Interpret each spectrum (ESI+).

dict(spectrum="S1", selected_ion_mz=293.1750, charge="1+", ms2=[(149.0237,1.00,"C8H5O3+ (loss of C9H20O)"),(57.0708,0.35,"C4H9+"),(116.0533,0.18),(71.0863,0.14,"C5H11+"),(69.0707,0.13,"C5H9+"),(161.0964,0.10,"C11H13O+ (loss of C6H12O3)"),(83.0863,0.10,"C6H11+"),(172.1158,0.09),(85.1018,0.07,"C6H13+"),(123.0244,0.07),(203.0766,0.07),(150.0270,0.07),(279.0382,0.06),(167.9940,0.06)])
Annotation: Likely formula C17H24O4 ([M+H]+, ion C17H25O4+). tR 32.2 min.

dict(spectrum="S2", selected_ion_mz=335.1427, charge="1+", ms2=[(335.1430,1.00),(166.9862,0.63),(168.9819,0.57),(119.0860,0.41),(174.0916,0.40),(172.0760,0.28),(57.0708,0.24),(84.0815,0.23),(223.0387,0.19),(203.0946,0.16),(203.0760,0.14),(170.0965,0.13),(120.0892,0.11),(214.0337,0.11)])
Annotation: Reads as calcium adduct ion (CaC11H27N4O3S+). tR 32.2 min.

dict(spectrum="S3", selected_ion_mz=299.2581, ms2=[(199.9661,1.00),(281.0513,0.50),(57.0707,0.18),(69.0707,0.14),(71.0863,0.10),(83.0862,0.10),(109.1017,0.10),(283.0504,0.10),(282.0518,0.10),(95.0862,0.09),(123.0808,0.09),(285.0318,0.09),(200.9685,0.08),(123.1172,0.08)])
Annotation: Ion formula C18H35O3+; adduct and structure open. tR 32.4 min.

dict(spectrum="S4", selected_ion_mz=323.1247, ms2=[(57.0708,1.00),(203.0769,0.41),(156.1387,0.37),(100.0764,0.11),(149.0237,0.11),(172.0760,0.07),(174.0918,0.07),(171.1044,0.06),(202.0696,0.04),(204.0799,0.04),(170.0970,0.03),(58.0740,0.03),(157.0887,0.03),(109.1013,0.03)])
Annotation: By mass alone: 100.0764 C5H10NO+, 57.0708 C4H9+. Formula candidates: C16H23N2OS2+ 0.10. tR 32.7 min.

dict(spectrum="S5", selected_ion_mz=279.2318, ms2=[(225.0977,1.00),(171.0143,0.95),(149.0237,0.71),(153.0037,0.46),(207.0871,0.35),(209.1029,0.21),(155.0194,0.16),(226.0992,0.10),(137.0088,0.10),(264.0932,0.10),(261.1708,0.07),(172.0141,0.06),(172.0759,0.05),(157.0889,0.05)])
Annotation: Tentative composition C18H31O2+. This ion alone may not settle the call. Much of the strong signal is not assigned to this ion. tR 32.9 min.

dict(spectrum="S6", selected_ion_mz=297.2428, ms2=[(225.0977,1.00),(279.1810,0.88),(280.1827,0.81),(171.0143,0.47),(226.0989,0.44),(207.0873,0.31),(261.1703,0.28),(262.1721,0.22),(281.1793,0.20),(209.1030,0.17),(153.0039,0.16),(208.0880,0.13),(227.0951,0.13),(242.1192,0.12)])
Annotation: Tentative composition C18H33O3+. Much of the strong signal is not assigned to this ion. tR 32.9 min.

dict(spectrum="S7", selected_ion_mz=307.1112, ms2=[(149.0237,1.00,"C8H5O3+ (loss of C7H14N2S)"),(172.0760,0.27,"C11H10NO+ (loss of C4H9NO2S)"),(57.0707,0.16,"C4H9+"),(71.0863,0.15,"C5H11+"),(85.1019,0.14,"C6H13+"),(292.1245,0.08),(174.0918,0.07),(157.0889,0.06),(150.0270,0.06),(171.1046,0.04),(109.1017,0.04),(170.0967,0.03),(84.0816,0.03),(95.0863,0.03)])
Annotation: Tentative composition C15H19N2O3S+. tR 32.9 min.

dict(spectrum="S8", selected_ion_mz=253.2164, ms2=[(239.0410,1.00),(95.0862,0.68,"C7H11+ (loss of C9H18O2)"),(238.0581,0.57),(109.1016,0.48,"C8H13+ (loss of C8H16O2)"),(81.0706,0.45,"C6H9+ (loss of C10H20O2)"),(69.0707,0.31,"C5H9+ (loss of C11H20O2)"),(123.1172,0.28,"C9H15+ (loss of C7H14O2)"),(83.0862,0.26,"C6H11+ (loss of C10H18O2)"),(97.1019,0.21,"C7H13+ (loss of C9H16O2)"),(67.0551,0.20,"C5H7+ (loss of C11H22O2)"),(217.1954,0.19,"C16H25+ (loss of 2 H2O)"),(57.0707,0.14,"C4H9+ (loss of C12H20O2)"),(111.1171,0.14,"C8H15+ (loss of C8H14O2)"),(137.1327,0.13,"C10H17+ (loss of C6H12O2)")])
Annotation: Ion formula C16H29O2+; adduct and structure open. tR 32.9 min.

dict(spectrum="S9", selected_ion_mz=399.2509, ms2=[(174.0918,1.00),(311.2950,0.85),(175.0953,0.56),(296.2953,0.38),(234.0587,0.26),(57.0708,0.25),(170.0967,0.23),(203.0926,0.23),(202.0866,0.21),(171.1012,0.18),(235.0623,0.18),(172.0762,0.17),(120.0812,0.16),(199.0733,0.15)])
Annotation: By mass alone: 120.0812 C8H10N+, 57.0708 C4H9+. tR 32.9 min.

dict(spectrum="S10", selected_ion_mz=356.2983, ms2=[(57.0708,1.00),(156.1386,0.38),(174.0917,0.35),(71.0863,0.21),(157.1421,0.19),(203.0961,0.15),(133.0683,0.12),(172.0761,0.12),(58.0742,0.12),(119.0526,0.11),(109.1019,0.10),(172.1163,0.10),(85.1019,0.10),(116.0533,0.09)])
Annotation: Formula candidates: C21H42NOS+ 0.76. If right, neutral C21H41NOS, [M+H]+. Assuming C21H42NOS+: assigned ions: 172.1163 C9H18NS+, 156.1386 C9H18NO+, 133.0683 C6H13OS+, 119.0526 C5H11OS+, 116.0533 C5H10NS+, 109.1019 C8H13+, 85.1019 C6H13+, 71.0863 C5H11+, 57.0708 C4H9+. tR 32.9 min.

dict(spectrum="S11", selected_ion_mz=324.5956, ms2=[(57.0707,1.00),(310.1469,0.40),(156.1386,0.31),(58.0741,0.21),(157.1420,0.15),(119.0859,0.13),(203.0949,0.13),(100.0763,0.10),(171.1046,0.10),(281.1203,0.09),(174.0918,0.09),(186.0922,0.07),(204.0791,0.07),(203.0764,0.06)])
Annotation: By mass alone: 119.0859 C9H11+, 100.0763 C5H10NO+, 57.0707 C4H9+. tR 32.9 min.

dict(spectrum="S12", selected_ion_mz=317.1317, ms2=[(317.1325,1.00,"C17H21N2O2S+ (precursor)"),(186.0920,0.42,"C12H12NO+ (loss of C5H9NOS)"),(88.0764,0.27,"C4H10NO+"),(106.0869,0.25,"C4H12NO2+"),(174.0918,0.20),(203.0943,0.17,"C12H13NO2+•"),(57.0707,0.15,"C4H9+"),(171.1044,0.13),(172.0761,0.12,"C11H10NO+ (loss of C6H11NOS)"),(255.2323,0.10),(69.0708,0.09,"C5H9+"),(83.0736,0.09),(109.1017,0.09,"C8H13+"),(83.0863,0.08,"C6H11+")])
Annotation: Likely formula C17H20N2O2S ([M+H]+, ion C17H21N2O2S+). tR 33.0 min.

dict(spectrum="S13", selected_ion_mz=323.1247, charge="1+", ms2=[(57.0708,1.00,"C4H9+"),(203.0767,0.75),(89.0603,0.39,"C4H9O2+"),(203.0947,0.29,"C12H13NO2+•"),(172.0760,0.24,"C11H10NO+ (loss of C4H9NO5)"),(174.0918,0.21),(171.1046,0.19),(156.1388,0.15),(151.0969,0.15),(71.0863,0.14,"C5H11+"),(85.1020,0.10,"C6H13+"),(116.0536,0.09),(188.0533,0.08),(170.0968,0.08)])
Annotation: Tentative composition C15H19N2O6+. The call may need more than this one scan. tR 33.2 min.
Chance of each structure for C15H15NO6 [M+NH4]+: O=C1OC2C(O)COC2(O)C1(O)Cc1c[nH]c2ccccc12 (10%) | O=C1OC2C(O)COC2(OCc2c[nH]c3ccccc23)C1O (3%) | not listed (87%)

dict(spectrum="S14", selected_ion_mz=319.1479, charge="1+", ms2=[(319.1479,1.00,"C17H23N2O2S+ (precursor)"),(157.0889,0.24,"C11H11N+•"),(172.0759,0.22,"C11H10NO+ (loss of C6H13NOS)"),(84.0815,0.17,"C5H10N+ tetrahydropyridinium (piperidine type)"),(171.1048,0.07),(304.1252,0.03,"C16H20N2O2S+•"),(170.0965,0.03),(221.0507,0.03,"C11H11NO2S+•"),(241.1369,0.02),(173.0798,0.02),(225.0976,0.02),(158.0926,0.02),(174.0915,0.01),(171.0145,0.01)])
Annotation: [M+H]+ of C17H22N2O2S, probably N,N-dimethyl-5-piperidin-1-ylsulfonylnaphthalen-1-amine, CN(C)c1cccc2c(S(=O)(=O)N3CCCCC3)cccc12. Class: Naphthalenes. tR 33.6 min.
Chance of each structure for C17H22N2O2S [M+H]+: N,N-dimethyl-5-piperidin-1-ylsulfonylnaphthalen-1-amine, CN(C)c1cccc2c(S(=O)(=O)N3CCCCC3)cccc12 (74%) | not listed (26%)

dict(spectrum="S15", selected_ion_mz=642.3329, charge="1+", ms2=[(289.1789,1.00,"C16H23N3O2+•"),(374.2443,0.76,"C21H32N3O3+"),(307.1893,0.53,"C16H25N3O3+•"),(391.2469,0.44,"C27H35S+"),(306.1816,0.37,"C16H24N3O3+"),(57.0707,0.25,"C4H9+"),(390.2400,0.15,"C21H32N3O4+"),(290.1837,0.14),(375.2472,0.10),(460.2612,0.09),(392.2514,0.06),(222.1239,0.06,"C11H16N3O2+"),(308.1916,0.05),(373.2369,0.05)])
Annotation: Tentative composition C33H48N5O6S+. This ion alone may not settle the call. tR 33.6 min.

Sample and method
Source given for the study: environmental samples
Run details: material: fracking fluid; method: amino acid targeted analysis
Data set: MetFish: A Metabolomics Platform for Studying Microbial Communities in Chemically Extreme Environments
